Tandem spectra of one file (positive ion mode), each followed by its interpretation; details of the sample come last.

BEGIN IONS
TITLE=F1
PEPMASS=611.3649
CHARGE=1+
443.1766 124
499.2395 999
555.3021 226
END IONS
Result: Tentative composition C40H52O3P+. Likely class: Benzene and substituted derivatives. Elutes at 1002 s.
Assigned peaks: 555.3021 = C36H44O3P+ (C4H8 lost); 499.2395 = C32H36O3P+; 443.1766 = C28H28O3P+
Chance of each structure for C40H51O3P [M+H]+: CC(C)(C)c1ccc(OP(Oc2ccc(-c3ccccc3)cc2)Oc2ccc(C(C)(C)C)cc2C(C)(C)C)c(C(C)(C)C)c1 (in silico), p=0.10; none of these, p=0.90

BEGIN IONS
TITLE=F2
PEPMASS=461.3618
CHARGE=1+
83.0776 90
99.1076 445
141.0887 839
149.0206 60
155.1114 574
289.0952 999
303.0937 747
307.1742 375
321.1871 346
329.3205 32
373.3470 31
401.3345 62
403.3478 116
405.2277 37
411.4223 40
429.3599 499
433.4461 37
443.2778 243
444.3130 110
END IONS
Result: Composition C29H49O4+; not identified further. A better scan would help confirm this. Some main peaks are unassigned, so the spectrum may be mixed. Elutes at 986 s.

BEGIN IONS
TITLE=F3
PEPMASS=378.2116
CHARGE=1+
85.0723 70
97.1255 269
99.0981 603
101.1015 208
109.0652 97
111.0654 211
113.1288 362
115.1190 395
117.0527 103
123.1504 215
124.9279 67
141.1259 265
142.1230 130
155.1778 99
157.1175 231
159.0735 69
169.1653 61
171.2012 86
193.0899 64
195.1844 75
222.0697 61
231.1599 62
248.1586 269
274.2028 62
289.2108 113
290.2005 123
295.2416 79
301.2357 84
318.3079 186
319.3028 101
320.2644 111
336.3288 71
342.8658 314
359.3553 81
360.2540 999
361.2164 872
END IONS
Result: Low-mass fragments fit 142.1230 C8H16NO+, 109.0652 C7H9O+. Elutes at 1083 s.

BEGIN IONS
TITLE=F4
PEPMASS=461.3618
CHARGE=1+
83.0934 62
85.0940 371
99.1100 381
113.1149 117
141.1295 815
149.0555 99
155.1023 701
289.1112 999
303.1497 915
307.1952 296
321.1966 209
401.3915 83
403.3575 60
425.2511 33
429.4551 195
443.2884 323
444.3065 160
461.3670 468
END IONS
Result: Tentative composition C29H49O4+. A better scan would help confirm this. Some main peaks are unassigned, so the spectrum may be mixed. Elutes at 1011 s.

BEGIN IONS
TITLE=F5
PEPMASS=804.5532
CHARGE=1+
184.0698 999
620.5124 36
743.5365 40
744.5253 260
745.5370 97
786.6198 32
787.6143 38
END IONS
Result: Tentative composition C46H79NO8P+. Elutes at 990 s.

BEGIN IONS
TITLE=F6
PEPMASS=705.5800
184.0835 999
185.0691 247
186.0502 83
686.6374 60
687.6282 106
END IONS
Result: Tentative composition C40H82O7P+. A better scan would help confirm this. Some main peaks are unassigned, so the spectrum may be mixed. Elutes at 1094 s.

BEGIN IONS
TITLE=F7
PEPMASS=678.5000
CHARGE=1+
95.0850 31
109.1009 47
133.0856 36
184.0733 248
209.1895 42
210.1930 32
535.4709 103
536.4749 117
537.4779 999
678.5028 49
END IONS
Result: Tentative composition C44H69ClNO2+. A better scan would help confirm this. Elutes at 1087 s.

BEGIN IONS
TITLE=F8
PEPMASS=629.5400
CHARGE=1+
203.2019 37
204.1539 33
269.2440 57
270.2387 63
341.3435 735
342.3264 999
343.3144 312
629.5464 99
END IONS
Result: Tentative composition C41H71O4+. The selected precursor is its M+2 isotope peak. Elutes at 1032 s.

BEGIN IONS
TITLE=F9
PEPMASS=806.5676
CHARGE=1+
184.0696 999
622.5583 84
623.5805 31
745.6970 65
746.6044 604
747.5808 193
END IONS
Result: Tentative composition C46H81NO8P+. A better scan would help confirm this. Elutes at 1054 s.

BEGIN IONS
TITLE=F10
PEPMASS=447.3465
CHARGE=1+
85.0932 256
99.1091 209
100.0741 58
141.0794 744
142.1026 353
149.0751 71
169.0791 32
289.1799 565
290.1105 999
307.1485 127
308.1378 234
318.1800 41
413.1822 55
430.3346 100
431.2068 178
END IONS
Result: Tentative composition C28H47O4+. Some main peaks are unassigned, so the spectrum may be mixed. Elutes at 971 s.

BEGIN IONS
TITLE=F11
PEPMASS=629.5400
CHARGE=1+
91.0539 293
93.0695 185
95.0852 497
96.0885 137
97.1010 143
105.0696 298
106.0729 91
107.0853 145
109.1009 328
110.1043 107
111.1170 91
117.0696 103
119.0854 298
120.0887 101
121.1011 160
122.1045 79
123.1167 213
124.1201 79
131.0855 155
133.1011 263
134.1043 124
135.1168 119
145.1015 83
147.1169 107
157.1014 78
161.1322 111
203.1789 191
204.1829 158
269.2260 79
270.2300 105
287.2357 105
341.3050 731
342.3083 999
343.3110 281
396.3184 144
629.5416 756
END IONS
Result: Tentative composition C41H71O4+. The selected precursor is its M+2 isotope peak. Elutes at 1021 s.

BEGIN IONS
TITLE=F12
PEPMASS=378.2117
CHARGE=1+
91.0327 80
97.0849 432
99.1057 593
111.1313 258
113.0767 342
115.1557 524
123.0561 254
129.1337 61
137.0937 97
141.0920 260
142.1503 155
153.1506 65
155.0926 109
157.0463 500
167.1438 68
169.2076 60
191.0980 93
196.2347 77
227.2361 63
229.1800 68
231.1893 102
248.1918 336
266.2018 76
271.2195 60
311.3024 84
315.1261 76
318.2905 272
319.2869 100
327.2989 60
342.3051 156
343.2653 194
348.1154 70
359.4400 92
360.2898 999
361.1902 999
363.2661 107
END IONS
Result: Low-mass fragments fit 155.0926 C6H11N4O+. Elutes at 1053 s.

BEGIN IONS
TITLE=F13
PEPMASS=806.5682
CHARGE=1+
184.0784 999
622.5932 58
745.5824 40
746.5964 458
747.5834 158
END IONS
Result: Tentative composition C46H81NO8P+. Some main peaks are unassigned, so the spectrum may be mixed. Elutes at 1074 s.

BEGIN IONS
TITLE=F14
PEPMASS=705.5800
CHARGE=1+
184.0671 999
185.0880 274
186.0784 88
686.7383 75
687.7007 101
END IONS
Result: Tentative composition C40H82O7P+. A better scan would help confirm this. Some main peaks are unassigned, so the spectrum may be mixed. Elutes at 1102 s.

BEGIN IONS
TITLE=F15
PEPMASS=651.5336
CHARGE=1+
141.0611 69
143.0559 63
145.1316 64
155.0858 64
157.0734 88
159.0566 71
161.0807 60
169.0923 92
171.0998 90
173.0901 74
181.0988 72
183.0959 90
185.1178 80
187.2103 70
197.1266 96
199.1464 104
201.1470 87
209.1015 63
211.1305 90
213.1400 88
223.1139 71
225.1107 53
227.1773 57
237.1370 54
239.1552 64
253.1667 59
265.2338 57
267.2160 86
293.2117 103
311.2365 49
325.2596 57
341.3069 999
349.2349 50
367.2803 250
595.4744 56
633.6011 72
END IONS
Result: Composition C43H71O4+; not identified further. A better scan would help confirm this. Elutes at 1000 s.

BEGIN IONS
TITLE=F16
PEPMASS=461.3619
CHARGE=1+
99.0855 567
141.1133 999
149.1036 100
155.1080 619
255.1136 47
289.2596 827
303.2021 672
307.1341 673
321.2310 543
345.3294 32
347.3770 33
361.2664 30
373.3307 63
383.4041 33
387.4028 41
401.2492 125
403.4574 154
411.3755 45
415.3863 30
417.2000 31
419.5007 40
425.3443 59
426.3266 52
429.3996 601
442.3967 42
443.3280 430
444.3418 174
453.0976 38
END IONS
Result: Tentative composition C29H49O4+. A better scan would help confirm this. Some main peaks are unassigned, so the spectrum may be mixed. Elutes at 972 s.

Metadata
Instrument: LTQ Velos ETD
Study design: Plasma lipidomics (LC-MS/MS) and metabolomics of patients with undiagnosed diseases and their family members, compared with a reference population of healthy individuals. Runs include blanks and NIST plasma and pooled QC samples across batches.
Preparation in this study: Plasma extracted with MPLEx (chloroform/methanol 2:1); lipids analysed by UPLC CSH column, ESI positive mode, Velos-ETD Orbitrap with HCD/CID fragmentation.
Sample metadata: method: LC-MS/MS lipidomics, positive mode; run type: pooled QC
Study: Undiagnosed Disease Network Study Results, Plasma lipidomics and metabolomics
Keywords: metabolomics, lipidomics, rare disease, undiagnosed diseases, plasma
